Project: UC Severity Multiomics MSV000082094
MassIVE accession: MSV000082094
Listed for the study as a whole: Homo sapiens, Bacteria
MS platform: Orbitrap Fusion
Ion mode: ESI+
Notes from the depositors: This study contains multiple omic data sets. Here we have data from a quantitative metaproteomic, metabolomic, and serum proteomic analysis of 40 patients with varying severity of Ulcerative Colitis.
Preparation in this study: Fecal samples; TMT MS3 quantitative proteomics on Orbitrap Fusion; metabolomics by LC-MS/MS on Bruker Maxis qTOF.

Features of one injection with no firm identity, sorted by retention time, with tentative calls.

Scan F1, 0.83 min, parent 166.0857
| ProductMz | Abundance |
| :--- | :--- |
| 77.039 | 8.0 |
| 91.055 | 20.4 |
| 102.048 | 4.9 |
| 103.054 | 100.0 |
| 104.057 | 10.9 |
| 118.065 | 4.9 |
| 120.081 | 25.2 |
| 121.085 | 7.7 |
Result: Neutral losses: CH2O2 to 120.081, C2H5NO2 to 91.055. Ion formula probably C9H12NO2+. A better scan would help confirm this. Confidence 0.81.

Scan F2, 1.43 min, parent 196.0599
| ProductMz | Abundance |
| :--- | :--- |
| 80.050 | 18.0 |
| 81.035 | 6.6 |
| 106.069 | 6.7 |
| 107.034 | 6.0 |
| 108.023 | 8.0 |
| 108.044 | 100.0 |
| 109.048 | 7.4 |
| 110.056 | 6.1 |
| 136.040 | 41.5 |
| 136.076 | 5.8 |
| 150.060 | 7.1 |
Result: Neutral losses: C2H4O2 to 136.040. [M+H]+ of C9H9NO4, probably N-Acetyl Mesalazine, CC(=O)Nc1ccc(O)c(C(=O)O)c1. A better scan would help confirm this. Confidence 0.82.
Candidates for C9H9NO4 [M+H]+, with the chance of each: N-Acetyl Mesalazine, CC(=O)Nc1ccc(O)c(C(=O)O)c1 82%; not listed 18%

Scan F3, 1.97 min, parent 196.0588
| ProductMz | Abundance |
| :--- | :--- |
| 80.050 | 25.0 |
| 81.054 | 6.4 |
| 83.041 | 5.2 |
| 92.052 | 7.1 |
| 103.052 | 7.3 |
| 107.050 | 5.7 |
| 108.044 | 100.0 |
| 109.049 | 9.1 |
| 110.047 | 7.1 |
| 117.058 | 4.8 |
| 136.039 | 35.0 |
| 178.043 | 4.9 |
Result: Neutral losses: C2H4O2 to 136.039. [M+H]+ of C9H9NO4, probably N-Acetyl Mesalazine, CC(=O)Nc1ccc(O)c(C(=O)O)c1. Confidence 0.81.
Candidates for C9H9NO4 [M+H]+, with the chance of each: N-Acetyl Mesalazine, CC(=O)Nc1ccc(O)c(C(=O)O)c1 81%; not listed 19%

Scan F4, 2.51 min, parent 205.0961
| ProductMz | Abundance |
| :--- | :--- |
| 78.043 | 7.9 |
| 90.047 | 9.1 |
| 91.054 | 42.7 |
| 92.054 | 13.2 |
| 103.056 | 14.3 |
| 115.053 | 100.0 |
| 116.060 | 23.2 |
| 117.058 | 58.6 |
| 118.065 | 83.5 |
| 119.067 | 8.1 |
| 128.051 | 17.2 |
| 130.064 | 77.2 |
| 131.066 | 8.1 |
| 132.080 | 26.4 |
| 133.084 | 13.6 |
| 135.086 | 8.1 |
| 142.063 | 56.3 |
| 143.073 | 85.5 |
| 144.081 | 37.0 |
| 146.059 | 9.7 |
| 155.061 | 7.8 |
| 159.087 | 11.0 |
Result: Neutral losses: C2H5NO2 to 130.064. Likely formula C11H12N2O2 ([M+H]+, ion C11H13N2O2+). A better scan would help confirm this. Confidence 0.80.
Candidates for C11H12N2O2 [M+H]+, with the chance of each: Tryptophan, NC(Cc1c[nH]c2ccccc12)C(=O)O 13%; not listed 87%

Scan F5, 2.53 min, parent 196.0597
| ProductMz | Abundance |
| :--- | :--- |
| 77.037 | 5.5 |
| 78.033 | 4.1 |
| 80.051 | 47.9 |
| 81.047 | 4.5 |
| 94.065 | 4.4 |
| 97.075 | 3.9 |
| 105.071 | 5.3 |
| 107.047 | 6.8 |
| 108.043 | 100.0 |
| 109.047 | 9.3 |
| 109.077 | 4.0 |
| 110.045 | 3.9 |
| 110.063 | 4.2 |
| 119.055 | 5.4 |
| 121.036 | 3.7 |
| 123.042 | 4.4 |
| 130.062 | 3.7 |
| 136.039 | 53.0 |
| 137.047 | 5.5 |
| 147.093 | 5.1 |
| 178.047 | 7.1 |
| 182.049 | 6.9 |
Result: Neutral losses: C2H4O2 to 136.039. [M+H]+ of C9H9NO4, probably N-Acetyl Mesalazine, CC(=O)Nc1ccc(O)c(C(=O)O)c1. A better scan would help confirm this. Confidence 0.82.
Candidates for C9H9NO4 [M+H]+, with the chance of each: N-Acetyl Mesalazine, CC(=O)Nc1ccc(O)c(C(=O)O)c1 82%; not listed 18%

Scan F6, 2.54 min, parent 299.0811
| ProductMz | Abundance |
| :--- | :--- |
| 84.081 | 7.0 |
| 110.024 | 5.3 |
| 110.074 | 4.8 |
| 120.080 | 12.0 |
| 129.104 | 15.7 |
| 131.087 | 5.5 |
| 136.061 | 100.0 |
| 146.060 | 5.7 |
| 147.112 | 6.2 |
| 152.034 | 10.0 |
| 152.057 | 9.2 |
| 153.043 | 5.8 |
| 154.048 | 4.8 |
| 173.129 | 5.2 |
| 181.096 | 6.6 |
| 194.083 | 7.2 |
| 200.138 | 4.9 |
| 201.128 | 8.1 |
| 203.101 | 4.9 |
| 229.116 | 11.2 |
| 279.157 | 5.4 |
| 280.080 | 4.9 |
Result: Fragments with one fitting formula: 84.081 C5H10N+.

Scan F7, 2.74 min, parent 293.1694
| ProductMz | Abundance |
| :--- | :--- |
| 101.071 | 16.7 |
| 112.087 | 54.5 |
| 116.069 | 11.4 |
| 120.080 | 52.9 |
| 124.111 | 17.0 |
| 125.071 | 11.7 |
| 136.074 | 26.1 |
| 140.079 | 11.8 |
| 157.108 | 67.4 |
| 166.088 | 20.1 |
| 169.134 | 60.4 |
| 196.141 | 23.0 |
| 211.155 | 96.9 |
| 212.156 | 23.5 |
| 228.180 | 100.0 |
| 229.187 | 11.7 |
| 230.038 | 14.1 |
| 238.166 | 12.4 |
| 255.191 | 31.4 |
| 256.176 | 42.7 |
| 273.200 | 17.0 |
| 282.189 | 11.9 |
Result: Fragments with one fitting formula: 157.108 C6H13N4O+, 125.071 C6H9N2O+, 124.111 C8H14N+, 112.087 C5H10N3+, 101.071 C4H9N2O+.

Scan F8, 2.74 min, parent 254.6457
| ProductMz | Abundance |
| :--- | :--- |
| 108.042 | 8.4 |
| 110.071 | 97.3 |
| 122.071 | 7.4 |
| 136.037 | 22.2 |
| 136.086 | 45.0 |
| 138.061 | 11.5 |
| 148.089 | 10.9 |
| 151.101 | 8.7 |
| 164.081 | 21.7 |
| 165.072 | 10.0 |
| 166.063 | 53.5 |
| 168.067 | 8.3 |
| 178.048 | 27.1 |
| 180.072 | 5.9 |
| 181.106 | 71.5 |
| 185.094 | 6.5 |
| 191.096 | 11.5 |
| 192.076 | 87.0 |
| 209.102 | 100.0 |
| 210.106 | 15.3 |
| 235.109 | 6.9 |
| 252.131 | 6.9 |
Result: Unassigned.

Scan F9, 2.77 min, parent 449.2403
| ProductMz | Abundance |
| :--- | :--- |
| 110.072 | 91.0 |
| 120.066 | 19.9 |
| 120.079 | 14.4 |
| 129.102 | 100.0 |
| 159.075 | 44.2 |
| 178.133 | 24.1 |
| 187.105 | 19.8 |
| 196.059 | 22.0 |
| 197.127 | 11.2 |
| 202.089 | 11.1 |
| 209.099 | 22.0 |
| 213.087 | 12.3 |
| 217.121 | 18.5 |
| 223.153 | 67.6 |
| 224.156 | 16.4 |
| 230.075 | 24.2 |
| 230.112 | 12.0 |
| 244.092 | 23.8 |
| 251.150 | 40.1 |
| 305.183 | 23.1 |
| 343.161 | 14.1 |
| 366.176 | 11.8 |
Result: Fragments with one fitting formula: 120.066 C4H10NO3+.

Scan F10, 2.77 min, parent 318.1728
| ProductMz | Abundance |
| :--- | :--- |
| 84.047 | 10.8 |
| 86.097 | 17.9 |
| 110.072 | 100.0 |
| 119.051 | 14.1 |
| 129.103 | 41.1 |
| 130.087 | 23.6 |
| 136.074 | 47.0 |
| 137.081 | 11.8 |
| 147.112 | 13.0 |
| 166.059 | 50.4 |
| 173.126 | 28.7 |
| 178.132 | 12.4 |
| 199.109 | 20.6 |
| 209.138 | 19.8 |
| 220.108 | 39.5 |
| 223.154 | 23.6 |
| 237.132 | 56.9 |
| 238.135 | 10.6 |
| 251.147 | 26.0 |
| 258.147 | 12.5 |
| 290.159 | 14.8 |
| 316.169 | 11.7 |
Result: Fragments with one fitting formula: 147.112 C6H15N2O2+, 86.097 C5H12N+.

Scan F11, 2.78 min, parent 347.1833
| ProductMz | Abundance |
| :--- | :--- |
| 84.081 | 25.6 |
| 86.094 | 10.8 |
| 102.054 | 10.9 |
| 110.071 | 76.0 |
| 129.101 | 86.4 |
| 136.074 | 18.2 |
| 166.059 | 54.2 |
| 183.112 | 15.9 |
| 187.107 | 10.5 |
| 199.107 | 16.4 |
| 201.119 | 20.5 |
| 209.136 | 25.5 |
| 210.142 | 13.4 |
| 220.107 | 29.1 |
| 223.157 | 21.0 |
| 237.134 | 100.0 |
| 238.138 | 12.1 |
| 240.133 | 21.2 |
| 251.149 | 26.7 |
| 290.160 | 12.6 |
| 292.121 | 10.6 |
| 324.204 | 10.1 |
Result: Fragments with one fitting formula: 110.071 C5H8N3+, 102.054 C4H8NO2+, 84.081 C5H10N+.

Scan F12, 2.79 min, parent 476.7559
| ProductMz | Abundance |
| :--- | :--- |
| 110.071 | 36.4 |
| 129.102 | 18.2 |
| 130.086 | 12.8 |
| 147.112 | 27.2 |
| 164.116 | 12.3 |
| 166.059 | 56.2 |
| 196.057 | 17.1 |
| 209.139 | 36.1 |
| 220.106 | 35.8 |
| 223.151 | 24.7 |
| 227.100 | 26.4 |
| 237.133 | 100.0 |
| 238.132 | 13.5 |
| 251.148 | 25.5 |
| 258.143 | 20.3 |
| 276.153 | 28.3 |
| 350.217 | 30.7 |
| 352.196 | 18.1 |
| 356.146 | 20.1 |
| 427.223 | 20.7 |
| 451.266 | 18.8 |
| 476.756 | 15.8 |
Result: Fragments with one fitting formula: 147.112 C6H15N2O2+, 130.086 C6H12NO2+, 129.102 C6H13N2O+.

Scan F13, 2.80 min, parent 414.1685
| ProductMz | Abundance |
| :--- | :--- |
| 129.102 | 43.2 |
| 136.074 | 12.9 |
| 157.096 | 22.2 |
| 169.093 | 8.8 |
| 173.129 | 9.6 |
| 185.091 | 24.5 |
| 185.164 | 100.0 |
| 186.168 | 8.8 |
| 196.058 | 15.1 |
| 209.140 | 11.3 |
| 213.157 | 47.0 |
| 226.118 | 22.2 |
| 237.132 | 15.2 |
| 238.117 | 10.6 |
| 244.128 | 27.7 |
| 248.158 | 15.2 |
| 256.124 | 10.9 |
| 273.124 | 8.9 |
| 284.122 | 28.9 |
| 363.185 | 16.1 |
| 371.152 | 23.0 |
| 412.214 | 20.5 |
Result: Fragments with one fitting formula: 129.102 C6H13N2O+.

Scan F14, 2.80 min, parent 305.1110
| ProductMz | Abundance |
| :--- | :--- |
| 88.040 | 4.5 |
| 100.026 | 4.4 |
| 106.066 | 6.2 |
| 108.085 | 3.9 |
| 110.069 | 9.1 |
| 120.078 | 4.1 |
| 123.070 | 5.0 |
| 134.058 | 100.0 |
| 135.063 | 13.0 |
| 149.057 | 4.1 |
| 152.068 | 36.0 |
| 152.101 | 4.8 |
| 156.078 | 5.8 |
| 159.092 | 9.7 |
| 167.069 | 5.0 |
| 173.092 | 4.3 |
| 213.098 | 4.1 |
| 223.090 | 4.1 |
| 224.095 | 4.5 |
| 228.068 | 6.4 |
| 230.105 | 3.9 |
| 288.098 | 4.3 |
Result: Ion formula probably C15H17N2O5+. A better scan would help confirm this.

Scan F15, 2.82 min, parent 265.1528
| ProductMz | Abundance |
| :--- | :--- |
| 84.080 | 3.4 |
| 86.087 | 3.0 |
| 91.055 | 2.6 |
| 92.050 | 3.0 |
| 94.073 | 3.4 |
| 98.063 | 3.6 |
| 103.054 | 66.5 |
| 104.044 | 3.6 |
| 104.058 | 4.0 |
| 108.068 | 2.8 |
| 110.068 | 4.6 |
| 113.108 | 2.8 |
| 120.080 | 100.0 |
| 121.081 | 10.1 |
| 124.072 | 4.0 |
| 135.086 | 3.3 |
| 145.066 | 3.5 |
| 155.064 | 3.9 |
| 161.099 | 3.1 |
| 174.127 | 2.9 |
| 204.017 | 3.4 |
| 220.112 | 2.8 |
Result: Tentatively Phenylalanylvaline, CC(C)C(NC(=O)C(N)Cc1ccccc1)C(=O)O or a related isomer (C14H20N2O3, [M+H]+). Confidence 0.63.
Candidates for C14H20N2O3 [M+H]+, with the chance of each: Phenylalanylvaline, CC(C)C(NC(=O)C(N)Cc1ccccc1)C(=O)O 63%; not listed 37%

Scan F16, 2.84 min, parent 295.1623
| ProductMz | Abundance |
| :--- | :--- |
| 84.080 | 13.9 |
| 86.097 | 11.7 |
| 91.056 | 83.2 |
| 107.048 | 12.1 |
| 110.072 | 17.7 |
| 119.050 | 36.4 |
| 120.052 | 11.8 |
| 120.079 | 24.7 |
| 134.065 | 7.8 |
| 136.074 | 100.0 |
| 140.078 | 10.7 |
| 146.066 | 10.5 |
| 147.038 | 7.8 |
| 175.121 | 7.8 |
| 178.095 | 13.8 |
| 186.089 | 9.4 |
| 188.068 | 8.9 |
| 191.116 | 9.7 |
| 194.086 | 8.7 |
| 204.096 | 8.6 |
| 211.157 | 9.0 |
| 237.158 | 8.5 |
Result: Ion formula probably C15H23N2O4+. A better scan would help confirm this.

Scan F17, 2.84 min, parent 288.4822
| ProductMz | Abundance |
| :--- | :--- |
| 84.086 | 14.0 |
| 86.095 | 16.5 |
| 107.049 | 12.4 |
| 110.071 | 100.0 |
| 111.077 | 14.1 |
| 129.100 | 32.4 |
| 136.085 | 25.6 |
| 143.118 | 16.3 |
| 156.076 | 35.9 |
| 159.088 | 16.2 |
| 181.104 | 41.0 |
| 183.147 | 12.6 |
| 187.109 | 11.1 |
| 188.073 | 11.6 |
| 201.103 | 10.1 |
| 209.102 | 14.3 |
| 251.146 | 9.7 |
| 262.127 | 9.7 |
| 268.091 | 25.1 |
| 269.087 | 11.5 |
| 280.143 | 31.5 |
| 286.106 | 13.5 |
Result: Unknown.

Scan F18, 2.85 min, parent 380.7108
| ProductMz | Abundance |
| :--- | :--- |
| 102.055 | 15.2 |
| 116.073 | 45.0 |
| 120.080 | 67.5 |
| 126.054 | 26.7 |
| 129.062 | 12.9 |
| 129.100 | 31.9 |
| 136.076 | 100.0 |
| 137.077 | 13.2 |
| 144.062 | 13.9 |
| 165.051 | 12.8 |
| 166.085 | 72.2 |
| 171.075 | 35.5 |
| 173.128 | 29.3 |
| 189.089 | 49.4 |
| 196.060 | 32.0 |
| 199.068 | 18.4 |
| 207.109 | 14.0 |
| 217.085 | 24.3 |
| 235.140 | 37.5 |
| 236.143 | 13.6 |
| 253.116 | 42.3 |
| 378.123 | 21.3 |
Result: Fragments with one fitting formula: 173.128 C8H17N2O2+, 120.080 C8H10N+, 102.055 C4H8NO2+.

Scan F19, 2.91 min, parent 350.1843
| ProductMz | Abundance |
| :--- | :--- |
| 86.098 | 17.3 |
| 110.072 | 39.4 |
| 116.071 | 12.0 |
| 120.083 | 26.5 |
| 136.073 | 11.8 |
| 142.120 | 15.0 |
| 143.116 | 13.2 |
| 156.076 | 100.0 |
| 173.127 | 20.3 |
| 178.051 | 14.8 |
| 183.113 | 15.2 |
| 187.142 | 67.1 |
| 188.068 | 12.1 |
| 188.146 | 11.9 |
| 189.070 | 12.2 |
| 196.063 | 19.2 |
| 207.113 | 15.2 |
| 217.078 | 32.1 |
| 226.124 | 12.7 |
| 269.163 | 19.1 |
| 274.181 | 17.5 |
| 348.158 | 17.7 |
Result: Ion formula probably C21H24N3O2+.

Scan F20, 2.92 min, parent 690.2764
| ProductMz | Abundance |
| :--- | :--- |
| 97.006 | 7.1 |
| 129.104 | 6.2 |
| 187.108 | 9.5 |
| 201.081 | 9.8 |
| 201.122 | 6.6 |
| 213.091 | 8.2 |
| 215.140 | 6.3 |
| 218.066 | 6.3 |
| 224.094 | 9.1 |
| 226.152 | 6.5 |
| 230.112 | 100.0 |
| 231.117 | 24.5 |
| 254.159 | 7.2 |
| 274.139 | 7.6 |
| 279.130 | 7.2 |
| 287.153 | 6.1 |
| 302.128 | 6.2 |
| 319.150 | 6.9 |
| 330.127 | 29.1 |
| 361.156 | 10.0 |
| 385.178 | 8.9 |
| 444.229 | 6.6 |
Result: Ion formula probably C27H44N7O12S+. A better scan would help confirm this. Confidence 0.64.

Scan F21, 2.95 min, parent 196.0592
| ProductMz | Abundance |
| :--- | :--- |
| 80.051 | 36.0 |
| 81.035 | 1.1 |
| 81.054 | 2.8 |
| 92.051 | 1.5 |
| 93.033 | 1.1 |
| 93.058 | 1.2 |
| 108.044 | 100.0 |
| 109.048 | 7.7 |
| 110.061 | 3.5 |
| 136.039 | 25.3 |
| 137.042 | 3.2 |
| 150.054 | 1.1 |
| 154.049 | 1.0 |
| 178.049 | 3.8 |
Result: Neutral losses: C2H4O2 to 136.039. [M+H]+ of C9H9NO4, probably N-Acetyl Mesalazine, CC(=O)Nc1ccc(O)c(C(=O)O)c1. Likely class: Benzene and substituted derivatives. Confidence 0.84.
Candidates for C9H9NO4 [M+H]+, with the chance of each: N-Acetyl Mesalazine, CC(=O)Nc1ccc(O)c(C(=O)O)c1 84%; not listed 16%

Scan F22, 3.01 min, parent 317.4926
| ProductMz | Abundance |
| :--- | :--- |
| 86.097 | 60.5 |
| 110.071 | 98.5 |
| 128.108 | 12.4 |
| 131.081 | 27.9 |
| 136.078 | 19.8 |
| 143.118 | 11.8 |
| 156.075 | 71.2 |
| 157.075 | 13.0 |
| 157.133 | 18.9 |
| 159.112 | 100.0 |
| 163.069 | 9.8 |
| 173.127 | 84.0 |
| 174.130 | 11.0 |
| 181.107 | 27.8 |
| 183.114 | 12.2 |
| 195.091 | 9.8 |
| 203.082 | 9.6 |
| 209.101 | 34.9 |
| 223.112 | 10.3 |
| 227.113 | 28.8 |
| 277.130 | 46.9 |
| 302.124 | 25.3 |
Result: Fragments with one fitting formula: 110.071 C5H8N3+.
